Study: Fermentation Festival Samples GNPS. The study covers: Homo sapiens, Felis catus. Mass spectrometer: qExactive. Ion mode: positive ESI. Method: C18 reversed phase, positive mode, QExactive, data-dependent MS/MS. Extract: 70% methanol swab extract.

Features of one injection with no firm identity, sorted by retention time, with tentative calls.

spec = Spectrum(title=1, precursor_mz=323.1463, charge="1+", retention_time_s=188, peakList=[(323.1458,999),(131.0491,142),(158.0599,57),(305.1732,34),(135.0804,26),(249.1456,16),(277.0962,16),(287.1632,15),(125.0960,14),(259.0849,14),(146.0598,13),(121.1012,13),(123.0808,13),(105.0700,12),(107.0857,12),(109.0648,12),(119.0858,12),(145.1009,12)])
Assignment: By mass alone: 145.1009 C11H13+, 135.0804 C9H11O+, 125.0960 C8H13O+, 123.0808 C8H11O+, 121.1012 C9H13+, 119.0858 C9H11+, 109.0648 C7H9O+, 107.0857 C8H11+, 105.0700 C8H9+.

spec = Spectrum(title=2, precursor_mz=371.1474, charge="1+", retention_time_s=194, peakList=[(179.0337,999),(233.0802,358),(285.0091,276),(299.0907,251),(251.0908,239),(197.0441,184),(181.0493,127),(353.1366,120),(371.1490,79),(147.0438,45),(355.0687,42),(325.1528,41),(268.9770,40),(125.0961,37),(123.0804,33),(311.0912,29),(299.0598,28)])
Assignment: Unassigned.

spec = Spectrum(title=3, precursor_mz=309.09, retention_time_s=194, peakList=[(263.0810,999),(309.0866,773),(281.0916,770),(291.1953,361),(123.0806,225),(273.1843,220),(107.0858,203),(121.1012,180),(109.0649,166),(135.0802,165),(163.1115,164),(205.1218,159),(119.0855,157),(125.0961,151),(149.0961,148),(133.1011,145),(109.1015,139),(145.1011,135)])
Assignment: By mass alone: 163.1115 C11H15O+, 149.0961 C10H13O+, 145.1011 C11H13+, 135.0802 C9H11O+, 133.1011 C10H13+, 125.0961 C8H13O+, 123.0806 C8H11O+, 121.1012 C9H13+, 119.0855 C9H11+, 109.1015 C8H13+, 109.0649 C7H9O+, 107.0858 C8H11+.

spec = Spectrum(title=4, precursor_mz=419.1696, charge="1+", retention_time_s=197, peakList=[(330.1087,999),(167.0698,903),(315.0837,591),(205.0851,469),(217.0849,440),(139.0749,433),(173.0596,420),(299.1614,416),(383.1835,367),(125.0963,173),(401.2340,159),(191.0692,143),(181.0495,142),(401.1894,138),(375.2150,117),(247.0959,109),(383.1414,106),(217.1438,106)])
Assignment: By mass alone: 125.0963 C8H13O+.

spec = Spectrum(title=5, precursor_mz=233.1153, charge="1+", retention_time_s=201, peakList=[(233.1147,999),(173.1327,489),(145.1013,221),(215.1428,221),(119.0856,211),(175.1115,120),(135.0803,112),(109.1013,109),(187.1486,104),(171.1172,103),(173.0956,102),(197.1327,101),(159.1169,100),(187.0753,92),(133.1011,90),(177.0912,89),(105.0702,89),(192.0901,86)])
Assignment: By mass alone: 159.1169 C12H15+, 145.1013 C11H13+, 135.0803 C9H11O+, 133.1011 C10H13+, 119.0856 C9H11+, 109.1013 C8H13+, 105.0702 C8H9+.

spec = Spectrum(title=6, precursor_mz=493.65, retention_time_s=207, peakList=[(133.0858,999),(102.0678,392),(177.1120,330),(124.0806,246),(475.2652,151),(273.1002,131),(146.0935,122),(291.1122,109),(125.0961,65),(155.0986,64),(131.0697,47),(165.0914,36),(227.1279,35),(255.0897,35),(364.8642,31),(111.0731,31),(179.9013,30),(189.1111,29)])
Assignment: By mass alone: 133.0858 C6H13O3+, 125.0961 C8H13O+. Possible markers: 133.0858 (polyethylene glycol unit).

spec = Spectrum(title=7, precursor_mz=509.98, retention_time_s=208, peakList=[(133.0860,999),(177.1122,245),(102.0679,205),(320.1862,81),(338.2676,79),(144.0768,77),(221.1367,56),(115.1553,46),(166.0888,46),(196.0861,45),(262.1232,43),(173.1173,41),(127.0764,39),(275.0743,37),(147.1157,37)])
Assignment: By mass alone: 144.0768 C5H10N3O2+, 133.0860 C6H13O3+. Possible markers: 133.0860 (polyethylene glycol unit).

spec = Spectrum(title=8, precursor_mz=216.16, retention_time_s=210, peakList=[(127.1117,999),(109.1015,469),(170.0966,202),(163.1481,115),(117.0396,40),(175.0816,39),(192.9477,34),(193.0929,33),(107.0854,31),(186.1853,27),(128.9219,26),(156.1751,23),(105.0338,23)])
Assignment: By mass alone: 163.1481 C12H19+, 127.1117 C8H15O+, 109.1015 C8H13+.

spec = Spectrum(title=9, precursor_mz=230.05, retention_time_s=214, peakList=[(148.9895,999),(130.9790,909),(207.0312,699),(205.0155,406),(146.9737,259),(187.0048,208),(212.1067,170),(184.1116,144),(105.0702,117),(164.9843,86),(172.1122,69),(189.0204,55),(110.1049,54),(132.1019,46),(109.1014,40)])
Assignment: By mass alone: 105.0702 C8H9+.

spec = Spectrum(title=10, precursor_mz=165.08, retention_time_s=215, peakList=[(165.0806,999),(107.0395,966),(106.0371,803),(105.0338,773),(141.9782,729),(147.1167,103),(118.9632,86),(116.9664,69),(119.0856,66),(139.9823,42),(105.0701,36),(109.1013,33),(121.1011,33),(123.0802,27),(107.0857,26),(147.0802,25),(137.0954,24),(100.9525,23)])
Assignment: By mass alone: 119.0856 C9H11+.

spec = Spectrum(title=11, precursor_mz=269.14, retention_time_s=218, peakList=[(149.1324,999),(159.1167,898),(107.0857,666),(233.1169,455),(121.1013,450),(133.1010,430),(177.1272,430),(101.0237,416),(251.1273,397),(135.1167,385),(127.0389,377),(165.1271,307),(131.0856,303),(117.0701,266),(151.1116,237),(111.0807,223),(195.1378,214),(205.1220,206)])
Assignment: By mass alone: 165.1271 C11H17O+, 159.1167 C12H15+, 151.1116 C10H15O+, 149.1324 C11H17+, 135.1167 C10H15+, 133.1010 C10H13+, 131.0856 C10H11+, 127.0389 C6H7O3+, 121.1013 C9H13+, 117.0701 C9H9+, 111.0807 C7H11O+, 107.0857 C8H11+, 101.0237 C4H5O3+.

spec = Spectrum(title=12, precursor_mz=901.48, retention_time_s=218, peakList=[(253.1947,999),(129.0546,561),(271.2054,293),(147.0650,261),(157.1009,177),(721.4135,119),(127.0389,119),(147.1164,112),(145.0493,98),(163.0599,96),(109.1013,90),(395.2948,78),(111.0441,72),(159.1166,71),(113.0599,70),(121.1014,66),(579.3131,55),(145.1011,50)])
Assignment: By mass alone: 159.1166 C12H15+, 157.1009 C12H13+, 147.1164 C11H15+, 145.1011 C11H13+, 129.0546 C6H9O3+, 127.0389 C6H7O3+, 121.1014 C9H13+, 113.0599 C6H9O2+, 111.0441 C6H7O2+, 109.1013 C8H13+.

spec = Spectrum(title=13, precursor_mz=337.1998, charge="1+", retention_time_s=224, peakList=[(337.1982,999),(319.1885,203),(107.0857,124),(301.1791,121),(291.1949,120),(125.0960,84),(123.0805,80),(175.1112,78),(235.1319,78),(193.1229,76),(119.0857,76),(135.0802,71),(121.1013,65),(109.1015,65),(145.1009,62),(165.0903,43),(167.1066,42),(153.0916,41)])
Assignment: By mass alone: 145.1009 C11H13+, 135.0802 C9H11O+, 125.0960 C8H13O+, 123.0805 C8H11O+, 121.1013 C9H13+, 119.0857 C9H11+, 109.1015 C8H13+, 107.0857 C8H11+.

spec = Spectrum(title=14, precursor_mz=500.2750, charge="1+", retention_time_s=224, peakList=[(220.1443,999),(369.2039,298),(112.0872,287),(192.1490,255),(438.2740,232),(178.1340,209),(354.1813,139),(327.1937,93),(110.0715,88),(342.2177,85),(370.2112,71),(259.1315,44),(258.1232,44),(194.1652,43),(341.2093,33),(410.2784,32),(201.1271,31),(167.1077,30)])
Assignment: By mass alone: 112.0872 C5H10N3+, 110.0715 C5H8N3+.

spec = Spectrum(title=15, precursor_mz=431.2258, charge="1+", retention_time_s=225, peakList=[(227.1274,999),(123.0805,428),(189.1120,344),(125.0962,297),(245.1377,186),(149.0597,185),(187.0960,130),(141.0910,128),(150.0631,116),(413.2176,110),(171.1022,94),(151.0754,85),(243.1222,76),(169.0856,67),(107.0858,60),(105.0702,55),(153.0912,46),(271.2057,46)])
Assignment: By mass alone: 151.0754 C9H11O2+, 141.0910 C8H13O2+, 125.0962 C8H13O+, 123.0805 C8H11O+, 107.0858 C8H11+, 105.0702 C8H9+.

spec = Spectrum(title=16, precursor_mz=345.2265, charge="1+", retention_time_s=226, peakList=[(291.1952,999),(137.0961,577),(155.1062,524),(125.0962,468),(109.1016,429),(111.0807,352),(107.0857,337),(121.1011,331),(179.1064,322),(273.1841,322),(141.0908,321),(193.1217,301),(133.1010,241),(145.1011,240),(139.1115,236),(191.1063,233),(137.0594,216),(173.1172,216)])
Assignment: By mass alone: 173.1172 C9H17O3+, 145.1011 C11H13+, 141.0908 C8H13O2+, 139.1115 C9H15O+, 137.0961 C9H13O+, 133.1010 C10H13+, 125.0962 C8H13O+, 121.1011 C9H13+, 111.0807 C7H11O+, 109.1016 C8H13+, 107.0857 C8H11+.

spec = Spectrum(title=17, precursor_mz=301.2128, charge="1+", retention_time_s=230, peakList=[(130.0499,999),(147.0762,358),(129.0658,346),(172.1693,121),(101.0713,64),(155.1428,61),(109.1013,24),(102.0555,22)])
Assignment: By mass alone: 172.1693 C10H22NO+, 155.1428 C10H19O+, 147.0762 C5H11N2O3+, 130.0499 C5H8NO3+, 129.0658 C5H9N2O2+, 101.0713 C4H9N2O+.

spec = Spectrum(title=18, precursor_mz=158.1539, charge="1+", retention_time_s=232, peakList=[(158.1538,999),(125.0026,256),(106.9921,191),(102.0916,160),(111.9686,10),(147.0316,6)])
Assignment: By mass alone: 102.0916 C5H12NO+.

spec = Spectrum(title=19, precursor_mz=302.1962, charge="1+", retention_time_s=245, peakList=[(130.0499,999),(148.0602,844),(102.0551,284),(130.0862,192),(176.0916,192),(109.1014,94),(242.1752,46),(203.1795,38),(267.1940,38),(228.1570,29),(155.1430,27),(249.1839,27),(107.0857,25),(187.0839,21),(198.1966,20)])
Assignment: By mass alone: 130.0862 C6H12NO2+, 130.0499 C5H8NO3+, 109.1014 C8H13+, 102.0551 C4H8NO2+.

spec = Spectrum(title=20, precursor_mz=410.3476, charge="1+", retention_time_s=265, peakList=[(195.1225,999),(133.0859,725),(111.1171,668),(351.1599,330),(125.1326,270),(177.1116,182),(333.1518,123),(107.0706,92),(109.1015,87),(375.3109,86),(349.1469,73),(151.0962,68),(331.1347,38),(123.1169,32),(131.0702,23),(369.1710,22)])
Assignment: By mass alone: 133.0859 C6H13O3+, 125.1326 C9H17+, 111.1171 C8H15+, 109.1015 C8H13+, 107.0706 C4H11O3+. Possible markers: 133.0859 (polyethylene glycol unit).

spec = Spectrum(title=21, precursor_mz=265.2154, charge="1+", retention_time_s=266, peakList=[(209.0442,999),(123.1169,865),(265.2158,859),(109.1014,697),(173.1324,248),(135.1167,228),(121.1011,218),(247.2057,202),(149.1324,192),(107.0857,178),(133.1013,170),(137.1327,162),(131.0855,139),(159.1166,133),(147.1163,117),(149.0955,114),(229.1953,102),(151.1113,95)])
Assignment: By mass alone: 151.1113 C10H15O+, 149.1324 C11H17+, 147.1163 C11H15+, 137.1327 C10H17+, 135.1167 C10H15+, 133.1013 C10H13+, 123.1169 C9H15+, 121.1011 C9H13+, 109.1014 C8H13+, 107.0857 C8H11+.

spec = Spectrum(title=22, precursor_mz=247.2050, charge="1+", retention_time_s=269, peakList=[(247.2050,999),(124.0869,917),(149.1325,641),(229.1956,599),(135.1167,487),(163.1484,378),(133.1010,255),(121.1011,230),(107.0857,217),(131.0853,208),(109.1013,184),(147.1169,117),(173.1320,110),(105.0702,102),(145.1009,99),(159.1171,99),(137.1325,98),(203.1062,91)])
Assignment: By mass alone: 173.1320 C13H17+, 163.1484 C12H19+, 159.1171 C12H15+, 149.1325 C11H17+, 147.1169 C11H15+, 145.1009 C11H13+, 137.1325 C10H17+, 135.1167 C10H15+, 133.1010 C10H13+, 131.0853 C10H11+, 121.1011 C9H13+, 109.1013 C8H13+, 107.0857 C8H11+, 105.0702 C8H9+.

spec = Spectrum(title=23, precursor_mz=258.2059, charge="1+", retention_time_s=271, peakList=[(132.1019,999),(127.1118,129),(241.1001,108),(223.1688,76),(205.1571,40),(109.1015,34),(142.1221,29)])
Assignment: By mass alone: 132.1019 C6H14NO2+, 127.1118 C8H15O+.

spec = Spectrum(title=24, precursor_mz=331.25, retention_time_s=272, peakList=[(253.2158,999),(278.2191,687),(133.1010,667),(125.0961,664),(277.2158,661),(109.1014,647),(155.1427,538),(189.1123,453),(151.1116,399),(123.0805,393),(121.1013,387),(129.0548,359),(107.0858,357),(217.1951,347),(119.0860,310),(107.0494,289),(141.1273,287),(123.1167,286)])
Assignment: By mass alone: 155.1427 C10H19O+, 141.1273 C9H17O+, 129.0548 C6H9O3+, 125.0961 C8H13O+, 123.1167 C9H15+, 123.0805 C8H11O+, 121.1013 C9H13+, 119.0860 C9H11+, 109.1014 C8H13+, 107.0858 C8H11+, 107.0494 C7H7O+.

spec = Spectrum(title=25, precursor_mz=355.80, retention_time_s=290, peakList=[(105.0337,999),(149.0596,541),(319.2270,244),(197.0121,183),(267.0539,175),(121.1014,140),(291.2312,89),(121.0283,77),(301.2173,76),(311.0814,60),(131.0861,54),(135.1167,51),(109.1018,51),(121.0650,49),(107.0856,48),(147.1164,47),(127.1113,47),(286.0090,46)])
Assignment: By mass alone: 135.1167 C10H15+, 131.0861 C10H11+, 121.1014 C9H13+.
